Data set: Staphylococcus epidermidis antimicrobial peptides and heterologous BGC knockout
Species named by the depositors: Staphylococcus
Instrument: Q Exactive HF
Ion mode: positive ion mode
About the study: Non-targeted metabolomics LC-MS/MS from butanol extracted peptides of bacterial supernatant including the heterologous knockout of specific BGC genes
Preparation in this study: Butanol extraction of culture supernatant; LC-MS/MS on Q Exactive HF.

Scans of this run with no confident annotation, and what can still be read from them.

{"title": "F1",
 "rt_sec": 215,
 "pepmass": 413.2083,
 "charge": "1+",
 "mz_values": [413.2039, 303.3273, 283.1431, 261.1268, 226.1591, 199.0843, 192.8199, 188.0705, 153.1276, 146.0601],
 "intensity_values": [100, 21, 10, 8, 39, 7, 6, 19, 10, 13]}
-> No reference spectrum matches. No formula scored well. By mass alone: 153.1276 C10H17O+, 146.0601 C9H8NO+.

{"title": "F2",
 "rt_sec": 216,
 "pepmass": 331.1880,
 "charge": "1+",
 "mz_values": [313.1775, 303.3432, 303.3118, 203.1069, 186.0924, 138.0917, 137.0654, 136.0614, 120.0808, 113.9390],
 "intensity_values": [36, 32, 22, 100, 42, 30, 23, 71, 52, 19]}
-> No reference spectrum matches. No formula scored well. Precursor loses H2O to 313.1775. By mass alone: 138.0917 C8H12NO+, 120.0808 C8H10N+. Often a marker: 120.0808 (phenylalanine immonium); isomers are possible.

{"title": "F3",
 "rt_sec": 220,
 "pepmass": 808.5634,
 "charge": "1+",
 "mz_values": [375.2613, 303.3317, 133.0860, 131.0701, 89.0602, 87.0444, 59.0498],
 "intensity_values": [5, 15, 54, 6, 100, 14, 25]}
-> Ion formula probably C38H82NO16+. Likely class: Organooxygen compounds. Estimated probability 0.68.
Ranked candidates for C38H78O16 [M+NH4]+: OCCOCCOCCOCCOCCOCCOCCOCCCCCCCCCCOCCOCCOCCOCCOCCOCCOCCO (in silico), p=12%; CCCCCCCCOCCOCCOCCOCCOCCOCCOCCOCCOCCOCCOCCOCCOCCOCCOCCO, p=11%; something else, p=77%
Annotated peaks: 133.0860 C6H13O3+; 131.0701 C6H11O3+; 89.0602 C4H9O2+; 87.0444 C4H7O2+; 59.0498 C3H7O+
